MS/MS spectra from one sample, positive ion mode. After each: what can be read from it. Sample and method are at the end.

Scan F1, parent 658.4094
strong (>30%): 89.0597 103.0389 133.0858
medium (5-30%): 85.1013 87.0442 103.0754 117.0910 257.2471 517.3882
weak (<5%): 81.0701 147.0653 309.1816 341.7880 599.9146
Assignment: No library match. No confident formula. Neutral losses: C2H8NO4P to 517.3882. Low-mass fragments fit 133.0858 C6H13O3+, 117.0910 C6H13O2+, 103.0754 C5H11O2+, 103.0389 C4H7O3+, 89.0597 C4H9O2+, 87.0442 C4H7O2+, 85.1013 C6H13+. Commonly read as 133.0858 (polyethylene glycol unit), 89.0597 (polyethylene glycol unit), though other structures fit. It comes off at 5.4 min.

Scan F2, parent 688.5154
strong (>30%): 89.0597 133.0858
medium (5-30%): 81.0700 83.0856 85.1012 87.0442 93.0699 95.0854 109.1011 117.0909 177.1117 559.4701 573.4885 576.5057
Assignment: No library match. No confident formula. Low-mass fragments fit 133.0858 C6H13O3+, 117.0909 C6H13O2+, 109.1011 C8H13+, 95.0854 C7H11+, 93.0699 C7H9+, 89.0597 C4H9O2+, 87.0442 C4H7O2+, 85.1012 C6H13+, 83.0856 C6H11+, 81.0700 C6H9+. Commonly read as 133.0858 (polyethylene glycol unit), 89.0597 (polyethylene glycol unit), though other structures fit. It comes off at 5.4 min.

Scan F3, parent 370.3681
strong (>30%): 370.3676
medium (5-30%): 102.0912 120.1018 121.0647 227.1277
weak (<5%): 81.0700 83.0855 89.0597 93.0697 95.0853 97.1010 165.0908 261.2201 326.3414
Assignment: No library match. No confident formula. Low-mass fragments fit 121.0647 C8H9O+, 120.1018 C5H14NO2+, 102.0912 C5H12NO+, 97.1010 C7H13+, 95.0853 C7H11+, 93.0697 C7H9+, 89.0597 C4H9O2+, 83.0855 C6H11+, 81.0700 C6H9+. It comes off at 5.4 min.

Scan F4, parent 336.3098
strong (>30%): 89.0597 151.0963 [C6H15O4+ loss of C12H27N]
medium (5-30%): 81.0700 [C6H9+] 85.1011 [C6H13+] 87.0439 [C4H7O2+] 95.0855 [C7H11+] 133.0853 319.2816
weak (<5%): 83.0857 109.1018
Assignment: [M+NH4]+ of C18H38O4; probably Triethylene Glycol Monododecyl Ether, CCCCCCCCCCCCOCCOCCOCCO or a near isomer. Likely class: Organooxygen compounds. Estimated probability 0.71. It comes off at 5.5 min.
Candidates for C18H38O4 [M+NH4]+, with the chance of each: Triethylene Glycol Monododecyl Ether, CCCCCCCCCCCCOCCOCCOCCO (0.71); 2-[2-[2-(10-methylundecoxy)ethoxy]ethoxy]ethanol, CC(C)CCCCCCCCCOCCOCCOCCO (0.06); 2-[2-[2-(3-methylundecoxy)ethoxy]ethoxy]ethanol, CCCCCCCCC(C)CCOCCOCCOCCO (0.05); 2-[2-[2-(9-methylundecoxy)ethoxy]ethoxy]ethanol, CCC(C)CCCCCCCCOCCOCCOCCO (0.04); 2-[2-[2-(5-methylundecoxy)ethoxy]ethoxy]ethanol, CCCCCCC(C)CCCCOCCOCCOCCO (0.03); none of these (0.11)

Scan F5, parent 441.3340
strong (>30%): 83.0855 [C6H11+] 441.3349 [C29H45O3+ precursor]
medium (5-30%): 81.0699 [C6H9+] 93.0696 [C7H9+] 95.0855 [C7H11+] 97.1010 [C7H13+] 107.0850 [C8H11+] 109.1008 [C8H13+] 175.0749 [C11H11O2+] 275.1631 [C17H23O3+ loss of C12H22] 285.1851 [C19H25O2+ loss of C10H20O] 301.1786 [C19H25O3+ loss of C10H20] 315.2306 [C21H31O2+ loss of C8H14O] 423.3227
Assignment: Tentative composition C29H45O3+. Another ion of the same compound would help confirm this. Estimated probability 0.74. It comes off at 5.6 min.

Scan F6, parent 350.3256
strong (>30%): 89.0595 151.0963 [C6H15O4+ loss of C13H29N]
medium (5-30%): 85.1011 [C6H13+] 133.0857 333.2974
weak (<5%): 99.1163 134.0868 155.8211 332.8795
Assignment: [M+NH4]+ of C19H40O4; a weak lead is 2-[2-(2-tridecoxyethoxy)ethoxy]ethanol, CCCCCCCCCCCCCOCCOCCOCCO or something close to it. Likely class: Organooxygen compounds. Estimated probability 0.56. It comes off at 5.6 min.
Candidates for C19H40O4 [M+NH4]+, with the chance of each: 2-[2-(2-tridecoxyethoxy)ethoxy]ethanol, CCCCCCCCCCCCCOCCOCCOCCO (0.56); none of these (0.44)

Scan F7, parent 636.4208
strong (>30%): 81.0699 [C6H9+] 95.0854 [C7H11+] 495.4034 [C30H55O5+ loss of C2H8NO4P]
medium (5-30%): 83.0856 [C6H11+] 85.0649 [C5H9O+] 109.1012 [C8H13+] 147.1172 [C11H15+] 208.1694 [C13H22NO+] 226.1803 [C13H24NO2+] 313.2729 [C19H37O3+] 380.1818 [C16H31NO7P+] 618.4153
weak (<5%): 165.1276 [C11H17O+] 362.1722 [C16H29NO6P+]
Assignment: A weak lead: PE 27:1;O, C32H62NO9P, [M+H]+. Estimated probability 0.71. It comes off at 5.7 min.

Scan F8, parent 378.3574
strong (>30%): 89.0595 151.0961 [C6H15O4+]
medium (5-30%): 85.1010 [C6H13+] 133.0857 204.9027
weak (<5%): 255.1925
Assignment: [M+NH4]+ of C21H44O4; a weak lead is 2-[2-(2-pentadecoxyethoxy)ethoxy]ethanol, CCCCCCCCCCCCCCCOCCOCCOCCO or something close to it. Likely class: Organooxygen compounds. Estimated probability 0.65. It comes off at 5.8 min.
Candidates for C21H44O4 [M+NH4]+, with the chance of each: 2-[2-(2-pentadecoxyethoxy)ethoxy]ethanol, CCCCCCCCCCCCCCCOCCOCCOCCO (0.65); none of these (0.35)

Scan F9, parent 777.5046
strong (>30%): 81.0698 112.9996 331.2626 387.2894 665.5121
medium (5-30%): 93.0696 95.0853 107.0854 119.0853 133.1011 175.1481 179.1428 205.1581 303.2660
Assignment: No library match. No confident formula. Low-mass fragments fit 133.1011 C10H13+, 119.0853 C9H11+, 107.0854 C8H11+, 95.0853 C7H11+, 93.0696 C7H9+, 81.0698 C6H9+. It comes off at 6.2 min.

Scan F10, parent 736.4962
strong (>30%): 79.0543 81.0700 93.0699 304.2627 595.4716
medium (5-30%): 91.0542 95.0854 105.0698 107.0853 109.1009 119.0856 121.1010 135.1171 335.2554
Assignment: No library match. No confident formula. Low-mass fragments fit 135.1171 C10H15+, 121.1010 C9H13+, 119.0856 C9H11+, 109.1009 C8H13+, 107.0853 C8H11+, 105.0698 C8H9+, 95.0854 C7H11+, 93.0699 C7H9+, 91.0542 C7H7+, 81.0700 C6H9+, 79.0543 C6H7+. It comes off at 6.2 min.

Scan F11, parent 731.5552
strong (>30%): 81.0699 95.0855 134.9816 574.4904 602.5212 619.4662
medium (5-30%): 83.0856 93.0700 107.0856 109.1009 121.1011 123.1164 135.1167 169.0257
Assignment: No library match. No confident formula. Low-mass fragments fit 135.1167 C10H15+, 123.1164 C9H15+, 121.1011 C9H13+, 109.1009 C8H13+, 107.0856 C8H11+, 95.0855 C7H11+, 93.0700 C7H9+, 83.0856 C6H11+, 81.0699 C6H9+. It comes off at 6.7 min.

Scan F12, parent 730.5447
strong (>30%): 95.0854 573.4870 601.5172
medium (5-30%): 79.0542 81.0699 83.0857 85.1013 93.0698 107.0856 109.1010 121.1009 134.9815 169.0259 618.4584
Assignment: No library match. No confident formula. Low-mass fragments fit 121.1009 C9H13+, 109.1010 C8H13+, 107.0856 C8H11+, 95.0854 C7H11+, 93.0698 C7H9+, 85.1013 C6H13+, 83.0857 C6H11+, 81.0699 C6H9+, 79.0542 C6H7+. It comes off at 6.7 min.

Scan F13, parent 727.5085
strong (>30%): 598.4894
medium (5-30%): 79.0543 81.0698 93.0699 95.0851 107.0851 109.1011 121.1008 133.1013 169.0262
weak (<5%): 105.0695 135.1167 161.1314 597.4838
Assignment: A weak lead: PA 37:5, C40H69O8P, [M+NH4]+. What was isolated is the M+1 isotope of that ion. Estimated probability 0.54. It comes off at 6.7 min.

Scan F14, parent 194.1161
strong (>30%): 135.0440 [C8H7O2+ loss of C3H9N] 194.1165 [C11H16NO2+ precursor]
medium (5-30%): 107.0490 [C7H7O+ loss of C4H9NO] 135.0545 135.0912
weak (<5%): 135.0656 136.0863 147.9664 149.1067 152.0811 152.1176 153.0762 177.0765 177.1006
Assignment: Tentative composition C11H16NO2+. Estimated probability 0.86. It comes off at 7.7 min.
Candidates for C11H16NO2 [M]+, with the chance of each: (4-carboxyphenyl)methyl-trimethylazanium, C[N+](C)(C)Cc1ccc(C(=O)O)cc1 (0.26); none of these (0.74)

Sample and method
Organism: Cucumis melo and Bacillus subtilis
Instrument: Q Exactive
Preparation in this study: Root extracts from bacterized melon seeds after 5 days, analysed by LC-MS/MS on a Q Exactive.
Setting: root position: inicio
Genotype: bmyA fen double knockout
Time: 5 days
Strain: FZB42
Material: seed root
Data set: Bacterized roots 3
